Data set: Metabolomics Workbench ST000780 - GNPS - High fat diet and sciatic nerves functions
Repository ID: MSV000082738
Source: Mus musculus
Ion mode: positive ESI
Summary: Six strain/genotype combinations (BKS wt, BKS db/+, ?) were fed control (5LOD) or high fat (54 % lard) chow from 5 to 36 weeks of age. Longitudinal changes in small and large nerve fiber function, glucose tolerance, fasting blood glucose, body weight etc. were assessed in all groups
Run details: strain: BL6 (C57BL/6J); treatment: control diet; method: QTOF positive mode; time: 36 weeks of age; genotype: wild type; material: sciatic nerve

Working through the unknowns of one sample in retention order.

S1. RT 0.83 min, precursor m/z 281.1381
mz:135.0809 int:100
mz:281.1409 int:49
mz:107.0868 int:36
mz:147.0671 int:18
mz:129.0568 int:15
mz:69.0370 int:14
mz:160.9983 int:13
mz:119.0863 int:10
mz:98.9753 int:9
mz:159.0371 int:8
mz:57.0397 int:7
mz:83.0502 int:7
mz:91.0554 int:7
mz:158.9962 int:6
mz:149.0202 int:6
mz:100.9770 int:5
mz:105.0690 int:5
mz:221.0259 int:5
Composition C15H21O5+; not identified further. A better scan would help confirm this. Estimated probability 0.94.
Peak formulas, by exact mass: 281.1409 precursor; 135.0809 C9H11O+; 119.0863 C9H11+; 107.0868 C8H11+; 105.0690 C8H9+; 91.0554 C7H7+; 83.0502 C5H7O+
Chance of each structure for C15H22O6 [M+H-H2O]+: Cc1ccc(C2OC(CO)C(O)C(C(O)CO)O2)cc1C (15%); Cc1ccc(C2OCC(O)C(C(O)C(O)CO)O2)cc1C (6%); not listed (79%)

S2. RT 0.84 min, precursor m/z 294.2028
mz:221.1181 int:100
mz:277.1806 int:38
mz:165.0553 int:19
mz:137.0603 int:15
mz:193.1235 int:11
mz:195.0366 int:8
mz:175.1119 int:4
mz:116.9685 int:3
Ion C17H28NO3+, likely [M+NH4]+ of C17H24O3; structure open. Estimated probability 0.89.
Peak formulas, by exact mass: 277.1806 C17H25O3+; 221.1181 C13H17O3+; 193.1235 C12H17O2+; 165.0553 C9H9O3+; 137.0603 C8H9O2+

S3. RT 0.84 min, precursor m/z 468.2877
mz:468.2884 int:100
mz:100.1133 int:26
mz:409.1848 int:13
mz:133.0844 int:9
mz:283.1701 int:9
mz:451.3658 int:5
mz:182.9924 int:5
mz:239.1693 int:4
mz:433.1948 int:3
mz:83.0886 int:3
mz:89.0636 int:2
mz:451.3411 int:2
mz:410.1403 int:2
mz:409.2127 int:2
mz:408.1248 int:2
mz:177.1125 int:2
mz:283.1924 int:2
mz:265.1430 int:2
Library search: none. No formula scored well. Small ions: 100.1133 C6H14N+.

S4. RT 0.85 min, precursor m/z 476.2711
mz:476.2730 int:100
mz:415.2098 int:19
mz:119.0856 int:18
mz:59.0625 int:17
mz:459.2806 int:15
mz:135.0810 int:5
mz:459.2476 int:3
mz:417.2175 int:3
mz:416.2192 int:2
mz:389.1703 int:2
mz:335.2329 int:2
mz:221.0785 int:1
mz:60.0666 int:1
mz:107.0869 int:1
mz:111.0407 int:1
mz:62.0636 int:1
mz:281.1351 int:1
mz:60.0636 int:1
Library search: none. No formula scored well. Losses from the precursor: NH3 to 459.2476. Small ions: 119.0856 C9H11+, 107.0869 C8H11+.

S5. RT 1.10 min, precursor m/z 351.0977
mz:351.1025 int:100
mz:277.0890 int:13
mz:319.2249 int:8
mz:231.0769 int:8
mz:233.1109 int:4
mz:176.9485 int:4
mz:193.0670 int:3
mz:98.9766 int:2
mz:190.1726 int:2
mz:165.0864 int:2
Composition C19H20KO4+; not identified further. This ion alone may not settle the call.

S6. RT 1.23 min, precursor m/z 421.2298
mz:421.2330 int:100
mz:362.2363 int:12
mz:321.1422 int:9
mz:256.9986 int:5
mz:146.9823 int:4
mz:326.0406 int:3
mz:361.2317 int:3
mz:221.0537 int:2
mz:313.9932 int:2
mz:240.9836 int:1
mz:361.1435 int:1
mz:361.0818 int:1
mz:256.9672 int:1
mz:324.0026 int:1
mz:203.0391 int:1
Composition C18H39NaO7P+; not identified further.

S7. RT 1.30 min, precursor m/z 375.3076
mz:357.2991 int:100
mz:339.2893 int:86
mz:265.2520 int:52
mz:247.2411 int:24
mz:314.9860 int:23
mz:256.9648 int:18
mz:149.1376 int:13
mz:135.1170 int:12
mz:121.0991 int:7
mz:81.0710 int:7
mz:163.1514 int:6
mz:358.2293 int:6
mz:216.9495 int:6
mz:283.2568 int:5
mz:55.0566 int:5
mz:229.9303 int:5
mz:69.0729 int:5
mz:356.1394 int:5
Ion formula probably C21H43O5+. This ion alone may not settle the call. Estimated probability 0.80.
Peak formulas, by exact mass: 357.2991 C21H41O4+; 339.2893 C21H39O3+; 265.2520 C18H33O+; 247.2411 C18H31+; 135.1170 C10H15+; 81.0710 C6H9+

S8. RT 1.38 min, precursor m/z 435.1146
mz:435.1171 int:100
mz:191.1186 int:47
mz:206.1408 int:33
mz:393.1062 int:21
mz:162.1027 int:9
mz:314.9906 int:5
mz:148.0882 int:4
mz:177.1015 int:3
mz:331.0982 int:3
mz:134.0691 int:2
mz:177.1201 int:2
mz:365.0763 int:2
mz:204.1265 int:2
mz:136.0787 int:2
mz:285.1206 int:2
Likely CCN(CC)c1ccc(N=Nc2c(Cl)cc([N+](=O)[O-])cc2[N+](=O)[O-])c(NC(C)=O)c1 (C18H19ClN6O5, [M+H]+). Estimated probability 0.75.
Peak formulas, by exact mass: 435.1171 precursor; 393.1062 C16H18ClN6O4+; 365.0763 C14H14ClN6O4+; 331.0982 C16H16ClN4O2+; 191.1186 C11H15N2O+; 162.1027 C9H12N3+
Chance of each structure for C18H19ClN6O5 [M+H]+: CCN(CC)c1ccc(N=Nc2c(Cl)cc([N+](=O)[O-])cc2[N+](=O)[O-])c(NC(C)=O)c1 (75%); not listed (25%)
